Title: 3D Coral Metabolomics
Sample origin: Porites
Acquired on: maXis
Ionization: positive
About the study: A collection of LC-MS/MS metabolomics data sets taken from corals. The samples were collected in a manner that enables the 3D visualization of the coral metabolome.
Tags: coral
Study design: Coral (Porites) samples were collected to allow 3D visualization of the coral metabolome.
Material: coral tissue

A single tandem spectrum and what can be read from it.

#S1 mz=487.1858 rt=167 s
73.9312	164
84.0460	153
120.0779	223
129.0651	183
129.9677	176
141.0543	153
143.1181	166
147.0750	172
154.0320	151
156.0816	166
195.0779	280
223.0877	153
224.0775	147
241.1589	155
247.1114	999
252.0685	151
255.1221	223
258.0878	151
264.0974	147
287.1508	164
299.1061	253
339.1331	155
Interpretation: Low-mass fragments fit 156.0816 C11H10N+.
